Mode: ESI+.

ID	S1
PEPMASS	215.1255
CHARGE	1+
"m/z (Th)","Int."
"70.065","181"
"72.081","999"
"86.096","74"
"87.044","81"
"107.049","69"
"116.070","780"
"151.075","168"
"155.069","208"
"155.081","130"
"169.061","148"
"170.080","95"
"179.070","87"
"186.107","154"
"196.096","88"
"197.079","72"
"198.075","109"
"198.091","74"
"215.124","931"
Fragments with one fitting formula: 86.096 C5H12N+, 72.081 C4H10N+, 70.065 C4H8N+. Commonly read as 70.065 (proline immonium), though other structures fit. RT 34 s.

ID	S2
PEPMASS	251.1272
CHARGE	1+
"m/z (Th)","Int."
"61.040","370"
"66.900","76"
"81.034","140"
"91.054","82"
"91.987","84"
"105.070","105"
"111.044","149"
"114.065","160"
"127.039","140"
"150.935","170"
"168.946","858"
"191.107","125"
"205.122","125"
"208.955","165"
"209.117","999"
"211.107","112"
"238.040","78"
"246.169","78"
Ion formula probably C14H19O4+. RT 8 s.

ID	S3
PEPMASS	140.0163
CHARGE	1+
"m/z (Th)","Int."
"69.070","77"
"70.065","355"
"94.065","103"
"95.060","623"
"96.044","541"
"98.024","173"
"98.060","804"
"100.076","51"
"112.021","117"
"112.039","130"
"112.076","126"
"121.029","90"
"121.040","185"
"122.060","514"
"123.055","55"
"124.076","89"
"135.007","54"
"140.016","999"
Ion formula probably C6H6NOS+. This spectrum alone may not be enough to confirm it. RT 31 s.

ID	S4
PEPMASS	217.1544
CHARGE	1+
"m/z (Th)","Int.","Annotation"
"76.076","362","C3H10NO+"
"80.948","929",""
"84.081","416","C5H10N+"
"90.977","233",""
"96.922","40",""
"98.919","49",""
"104.082","129",""
"126.091","60","C7H12NO+ (loss of C3H9NO2)"
"130.086","131","C6H12NO2+ (loss of C4H9NO)"
"130.123","55","C7H16NO+ (loss of C3H5NO2)"
"143.118","999","C7H15N2O+ (loss of C3H6O2)"
"158.081","70","C7H12NO3+ (loss of C3H9N)"
"171.149","39",""
"175.144","134","C8H19N2O2+ (loss of C2H2O)"
"180.904","88",""
"199.144","41","C10H19N2O2+ (loss of H2O)"
"200.128","40",""
"217.154","764","C10H21N2O3+ (precursor)"
Likely formula C10H20N2O3 ([M+H]+, ion C10H21N2O3+). Class: Carboxylic acids and derivatives. RT 17 s.

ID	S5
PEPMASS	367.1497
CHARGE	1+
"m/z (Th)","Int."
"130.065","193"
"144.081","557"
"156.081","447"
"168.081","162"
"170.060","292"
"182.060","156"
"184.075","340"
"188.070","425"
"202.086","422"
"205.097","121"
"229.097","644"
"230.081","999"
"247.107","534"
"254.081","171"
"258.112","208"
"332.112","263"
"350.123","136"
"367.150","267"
Precursor loses NH3 to 350.123, H2O + NH3 to 332.112, C6H10O5 to 205.097. Formula candidates: C17H23N2O7+, score 0.89. Top candidate: [M+H]+ of C17H22N2O7. Under C17H23N2O7+: assigned ions: 350.123 C17H20NO7+, 332.112 C17H18NO6+, 258.112 C15H16NO3+, 254.081 C15H12NO3+, 247.107 C13H15N2O3+, 230.081 C13H12NO3+, 229.097 C13H13N2O2+, 205.097 C11H13N2O2+, 202.086 C12H12NO2+, 188.070 C11H10NO2+, 184.075 C12H10NO+, 182.060 C12H8NO+, 170.060 C11H8NO+, 168.081 C12H10N+, 156.081 C11H10N+, 144.081 C10H10N+, 130.065 C9H8N+. RT 28 s.

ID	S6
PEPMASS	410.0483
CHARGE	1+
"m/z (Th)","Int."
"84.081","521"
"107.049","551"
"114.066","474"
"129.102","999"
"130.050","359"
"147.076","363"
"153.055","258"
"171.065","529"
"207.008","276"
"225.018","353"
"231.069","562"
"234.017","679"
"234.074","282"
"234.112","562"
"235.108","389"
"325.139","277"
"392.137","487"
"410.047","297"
Precursor loses C6H8O6 to 234.017. Fragments with one fitting formula: 153.055 C8H9O3+, 147.076 C5H11N2O3+, 130.050 C5H8NO3+, 129.102 C6H13N2O+, 114.066 C4H8N3O+, 84.081 C5H10N+. Commonly read as 84.081 (lysine or pipecolate immonium), though other structures fit. RT 36 s.

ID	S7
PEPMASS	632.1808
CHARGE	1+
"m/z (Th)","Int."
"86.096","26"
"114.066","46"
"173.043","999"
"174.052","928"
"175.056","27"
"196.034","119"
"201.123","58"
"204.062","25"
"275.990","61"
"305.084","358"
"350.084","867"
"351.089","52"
Unassigned. RT 28 s.

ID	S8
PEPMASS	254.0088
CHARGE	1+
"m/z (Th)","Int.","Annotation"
"70.065","92","C4H8N+"
"81.034","131","C5H5O+"
"84.044","271","C4H6NO+"
"84.081","87",""
"109.028","378","C6H5O2+"
"120.081","291",""
"126.055","161","C6H8NO2+"
"130.050","770","C5H8NO3+"
"137.046","109",""
"140.016","302","C6H6NOS+"
"165.100","177",""
"166.085","72",""
"174.052","999","C8H9NNaO2+ (loss of SO3)"
"191.118","85",""
"195.063","73",""
"195.113","141",""
"236.127","103",""
"254.009","169","C8H9NNaO5S+ (precursor)"
Tentatively Paracetamol sulfate, CC(=O)Nc1ccc(OS(=O)(=O)O)cc1 (C8H9NO5S, [M+Na]+). RT 32 s.
Possible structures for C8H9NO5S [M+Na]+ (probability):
  Paracetamol sulfate, CC(=O)Nc1ccc(OS(=O)(=O)O)cc1 (58%)
  2-Hydroxyacetanilide sulfate, CC(=O)Nc1ccccc1OS(=O)(=O)O (8%)
  (3-acetamidophenyl) hydrogen sulfate, CC(=O)Nc1cccc(OS(=O)(=O)O)c1 (3%)
  not listed (31%)

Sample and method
Source: Homo sapiens
MS platform: Q Exactive
Sample metadata: material: urine; clinical group: type 1 diabetes, overweight; method: C18 RP-UHPLC, positive mode, Q Exactive
Project: IIN - Seed Urine Data
